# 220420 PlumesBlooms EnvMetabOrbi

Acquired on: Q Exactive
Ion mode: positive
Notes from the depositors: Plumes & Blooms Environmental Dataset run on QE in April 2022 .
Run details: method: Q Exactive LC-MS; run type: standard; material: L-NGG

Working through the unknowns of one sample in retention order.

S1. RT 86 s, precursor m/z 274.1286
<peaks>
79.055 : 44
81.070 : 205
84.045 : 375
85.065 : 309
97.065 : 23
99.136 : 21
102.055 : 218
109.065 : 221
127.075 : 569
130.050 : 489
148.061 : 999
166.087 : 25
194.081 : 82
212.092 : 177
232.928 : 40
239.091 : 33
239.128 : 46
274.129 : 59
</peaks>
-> Likely formula C12H19NO6 ([M+H]+, ion C12H20NO6+). Estimated probability 0.73.

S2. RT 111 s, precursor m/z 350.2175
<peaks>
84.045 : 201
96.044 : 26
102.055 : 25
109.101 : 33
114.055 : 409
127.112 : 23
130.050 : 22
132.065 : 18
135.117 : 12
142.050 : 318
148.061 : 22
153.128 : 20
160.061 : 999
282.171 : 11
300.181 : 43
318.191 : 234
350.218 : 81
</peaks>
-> Mass differences fit CH4O to 318.191. Likely formula C16H31NO7 ([M+H]+, ion C16H32NO7+). Estimated probability 0.81.

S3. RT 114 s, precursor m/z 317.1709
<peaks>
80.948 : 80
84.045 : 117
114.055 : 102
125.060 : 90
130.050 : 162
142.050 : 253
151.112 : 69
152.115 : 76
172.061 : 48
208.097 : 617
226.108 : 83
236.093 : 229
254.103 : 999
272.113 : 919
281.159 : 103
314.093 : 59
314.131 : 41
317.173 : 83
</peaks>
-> Mass differences fit C2H7N to 272.113. Tentative composition C14H25N2O6+. Estimated probability 0.70.

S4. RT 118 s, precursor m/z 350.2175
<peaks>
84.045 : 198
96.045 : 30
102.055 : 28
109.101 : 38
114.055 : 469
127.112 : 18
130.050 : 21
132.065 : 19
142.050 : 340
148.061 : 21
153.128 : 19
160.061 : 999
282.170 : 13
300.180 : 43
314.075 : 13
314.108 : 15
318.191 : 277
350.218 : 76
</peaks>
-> Mass differences fit CH4O to 318.191. Likely formula C16H31NO7 ([M+H]+, ion C16H32NO7+). Likely class: Carboxylic acids and derivatives. Estimated probability 0.81.

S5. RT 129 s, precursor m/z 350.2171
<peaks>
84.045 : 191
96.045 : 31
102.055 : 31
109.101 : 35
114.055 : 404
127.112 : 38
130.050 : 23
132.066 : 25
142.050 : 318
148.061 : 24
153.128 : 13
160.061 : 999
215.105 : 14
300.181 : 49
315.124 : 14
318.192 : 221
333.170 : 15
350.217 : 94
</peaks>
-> Mass differences fit CH4O to 318.192. Likely formula C16H31NO7 ([M+H]+, ion C16H32NO7+). Estimated probability 0.81.

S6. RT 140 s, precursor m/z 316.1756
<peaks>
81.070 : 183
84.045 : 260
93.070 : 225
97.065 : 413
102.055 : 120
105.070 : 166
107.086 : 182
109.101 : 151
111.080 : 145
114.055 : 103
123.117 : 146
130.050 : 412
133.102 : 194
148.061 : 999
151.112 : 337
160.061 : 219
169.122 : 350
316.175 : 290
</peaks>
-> Likely formula C15H25NO6 ([M+H]+, ion C15H26NO6+). Estimated probability 0.80.

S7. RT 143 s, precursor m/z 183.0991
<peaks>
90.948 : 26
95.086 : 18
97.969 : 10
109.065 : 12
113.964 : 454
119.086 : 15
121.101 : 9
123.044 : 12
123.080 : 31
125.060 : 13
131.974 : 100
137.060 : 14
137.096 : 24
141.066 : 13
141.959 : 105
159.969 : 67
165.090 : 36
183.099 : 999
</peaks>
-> Tentative composition C6H11N6O+. The call may need more than this one scan.

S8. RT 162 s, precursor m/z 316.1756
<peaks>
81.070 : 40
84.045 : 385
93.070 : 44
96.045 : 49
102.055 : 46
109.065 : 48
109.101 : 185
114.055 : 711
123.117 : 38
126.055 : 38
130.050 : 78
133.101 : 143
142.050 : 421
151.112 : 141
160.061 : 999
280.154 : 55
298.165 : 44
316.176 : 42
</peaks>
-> Likely formula C15H25NO6 ([M+H]+, ion C15H26NO6+). Estimated probability 0.82.

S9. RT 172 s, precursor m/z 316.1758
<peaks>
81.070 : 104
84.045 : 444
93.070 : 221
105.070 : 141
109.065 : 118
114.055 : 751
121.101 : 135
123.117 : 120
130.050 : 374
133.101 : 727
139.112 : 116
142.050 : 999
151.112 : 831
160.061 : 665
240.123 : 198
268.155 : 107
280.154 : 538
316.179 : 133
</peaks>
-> Mass differences fit 2 H2O to 280.154. Likely formula C15H25NO6 ([M+H]+, ion C15H26NO6+). Estimated probability 0.83.

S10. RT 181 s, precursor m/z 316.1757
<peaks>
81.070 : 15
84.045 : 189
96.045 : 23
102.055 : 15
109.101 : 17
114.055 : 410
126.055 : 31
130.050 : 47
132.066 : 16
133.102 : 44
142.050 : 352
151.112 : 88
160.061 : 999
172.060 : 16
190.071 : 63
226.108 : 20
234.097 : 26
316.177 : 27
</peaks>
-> Likely formula C15H25NO6 ([M+H]+, ion C15H26NO6+). Estimated probability 0.83.

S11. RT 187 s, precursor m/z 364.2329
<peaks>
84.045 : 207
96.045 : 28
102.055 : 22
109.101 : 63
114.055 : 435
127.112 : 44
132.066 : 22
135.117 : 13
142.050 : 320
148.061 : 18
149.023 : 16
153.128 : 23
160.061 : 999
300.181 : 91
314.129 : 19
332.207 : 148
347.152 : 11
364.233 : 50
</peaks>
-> Mass differences fit CH4O to 332.207. Tentative composition C17H34NO7+. Estimated probability 0.80.

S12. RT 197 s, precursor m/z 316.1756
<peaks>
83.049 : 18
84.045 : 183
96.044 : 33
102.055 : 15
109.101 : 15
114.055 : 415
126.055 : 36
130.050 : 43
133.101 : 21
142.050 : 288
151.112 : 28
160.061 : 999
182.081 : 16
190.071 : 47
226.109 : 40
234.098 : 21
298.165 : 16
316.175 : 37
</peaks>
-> Likely formula C15H25NO6 ([M+H]+, ion C15H26NO6+). Likely class: Carboxylic acids and derivatives. Estimated probability 0.82.

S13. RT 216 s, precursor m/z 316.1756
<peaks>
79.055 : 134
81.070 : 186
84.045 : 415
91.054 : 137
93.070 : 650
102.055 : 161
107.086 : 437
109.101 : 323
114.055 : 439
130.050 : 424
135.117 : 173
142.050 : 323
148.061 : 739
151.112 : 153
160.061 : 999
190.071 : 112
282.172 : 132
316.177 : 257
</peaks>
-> Likely formula C15H25NO6 ([M+H]+, ion C15H26NO6+). Estimated probability 0.78.

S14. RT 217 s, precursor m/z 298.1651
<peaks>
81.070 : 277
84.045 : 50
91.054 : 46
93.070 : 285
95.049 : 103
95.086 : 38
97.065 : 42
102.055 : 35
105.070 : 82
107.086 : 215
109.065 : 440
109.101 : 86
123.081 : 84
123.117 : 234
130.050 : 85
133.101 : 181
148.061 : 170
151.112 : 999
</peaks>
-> Likely formula C15H23NO5 ([M+H]+, ion C15H24NO5+). Estimated probability 0.86.

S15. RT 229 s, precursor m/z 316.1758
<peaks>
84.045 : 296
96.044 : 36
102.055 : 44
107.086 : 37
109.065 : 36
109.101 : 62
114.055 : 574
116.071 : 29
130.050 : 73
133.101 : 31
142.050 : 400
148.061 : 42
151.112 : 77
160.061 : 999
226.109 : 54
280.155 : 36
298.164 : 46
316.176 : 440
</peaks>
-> Likely formula C15H25NO6 ([M+H]+, ion C15H26NO6+). Likely class: Carboxylic acids and derivatives. Estimated probability 0.83.

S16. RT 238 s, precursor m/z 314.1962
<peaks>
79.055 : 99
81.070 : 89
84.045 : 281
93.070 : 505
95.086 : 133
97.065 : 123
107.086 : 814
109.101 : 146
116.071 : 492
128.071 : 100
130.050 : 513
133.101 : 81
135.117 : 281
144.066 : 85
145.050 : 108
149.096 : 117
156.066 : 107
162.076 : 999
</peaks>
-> Likely formula C16H27NO5 ([M+H]+, ion C16H28NO5+). Estimated probability 0.85.

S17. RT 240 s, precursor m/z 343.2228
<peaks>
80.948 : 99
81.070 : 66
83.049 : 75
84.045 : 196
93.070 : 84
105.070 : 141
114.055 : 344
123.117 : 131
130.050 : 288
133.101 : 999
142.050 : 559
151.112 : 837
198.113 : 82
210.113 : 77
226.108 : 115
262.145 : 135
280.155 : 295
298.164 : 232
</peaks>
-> Mass differences fit C2H7N to 298.164. Tentative composition C17H31N2O5+. Estimated probability 0.77.

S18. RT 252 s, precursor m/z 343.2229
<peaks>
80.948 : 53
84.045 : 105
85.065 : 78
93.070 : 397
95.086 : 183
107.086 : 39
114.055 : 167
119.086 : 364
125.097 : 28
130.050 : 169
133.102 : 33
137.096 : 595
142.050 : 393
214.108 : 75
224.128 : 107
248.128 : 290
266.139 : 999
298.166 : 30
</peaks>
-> Tentative composition C17H31N2O5+. Estimated probability 0.79.

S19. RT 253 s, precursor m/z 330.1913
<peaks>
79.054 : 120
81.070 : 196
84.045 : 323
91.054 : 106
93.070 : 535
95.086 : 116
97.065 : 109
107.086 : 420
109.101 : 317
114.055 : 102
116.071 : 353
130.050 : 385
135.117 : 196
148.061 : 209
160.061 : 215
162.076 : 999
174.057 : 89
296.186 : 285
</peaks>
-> Tentative composition C16H28NO6+. Estimated probability 0.68.

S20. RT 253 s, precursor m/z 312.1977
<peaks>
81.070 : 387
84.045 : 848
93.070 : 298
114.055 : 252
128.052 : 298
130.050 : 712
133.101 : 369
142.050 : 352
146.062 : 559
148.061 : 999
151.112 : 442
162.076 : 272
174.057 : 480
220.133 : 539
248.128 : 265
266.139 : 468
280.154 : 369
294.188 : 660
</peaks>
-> Mass differences fit H2O to 294.188. By mass alone: 151.112 C10H15O+, 133.101 C10H13+, 114.055 C5H8NO2+, 93.070 C7H9+, 84.045 C4H6NO+, 81.070 C6H9+.

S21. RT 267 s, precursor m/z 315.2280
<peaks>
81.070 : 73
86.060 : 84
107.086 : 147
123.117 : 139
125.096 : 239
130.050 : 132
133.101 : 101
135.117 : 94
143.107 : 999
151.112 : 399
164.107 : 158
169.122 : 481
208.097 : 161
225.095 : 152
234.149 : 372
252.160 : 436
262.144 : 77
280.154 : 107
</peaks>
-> By mass alone: 169.122 C10H17O2+, 151.112 C10H15O+, 143.107 C8H15O2+, 135.117 C10H15+, 133.101 C10H13+, 125.096 C8H13O+, 123.117 C9H15+, 107.086 C8H11+. Ranked ion formulas (unconfirmed): C16H31N2O4+ 0.52. The first would be C16H30N2O4 as [M+H]+.

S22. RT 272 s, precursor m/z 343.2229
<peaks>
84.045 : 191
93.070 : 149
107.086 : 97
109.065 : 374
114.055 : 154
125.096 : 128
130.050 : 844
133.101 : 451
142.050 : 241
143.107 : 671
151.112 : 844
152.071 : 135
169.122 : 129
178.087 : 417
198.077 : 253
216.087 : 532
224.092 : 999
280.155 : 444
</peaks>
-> Tentative composition C17H31N2O5+. Estimated probability 0.77.

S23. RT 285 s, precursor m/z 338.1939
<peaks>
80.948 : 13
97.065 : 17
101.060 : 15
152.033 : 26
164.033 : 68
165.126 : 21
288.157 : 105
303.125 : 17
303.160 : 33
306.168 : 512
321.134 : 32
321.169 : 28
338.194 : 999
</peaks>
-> Mass differences fit CH4O to 306.168. Tentative composition C16H29NNaO5+. Estimated probability 0.70.

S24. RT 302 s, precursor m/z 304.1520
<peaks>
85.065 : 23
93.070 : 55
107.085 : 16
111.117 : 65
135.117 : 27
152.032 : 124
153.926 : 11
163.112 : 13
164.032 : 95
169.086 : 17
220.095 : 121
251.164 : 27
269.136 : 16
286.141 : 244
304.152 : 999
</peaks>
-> Mass differences fit H2O to 286.141. Likely formula C15H23NO4 ([M+Na]+, ion C15H23NNaO4+). This ion alone may not settle the call. Estimated probability 0.71.

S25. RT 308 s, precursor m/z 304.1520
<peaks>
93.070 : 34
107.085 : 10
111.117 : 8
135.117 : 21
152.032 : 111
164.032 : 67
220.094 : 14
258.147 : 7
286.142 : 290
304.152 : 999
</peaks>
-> Mass differences fit H2O to 286.142. Likely formula C15H23NO4 ([M+Na]+, ion C15H23NNaO4+). This ion alone may not settle the call. Estimated probability 0.71.
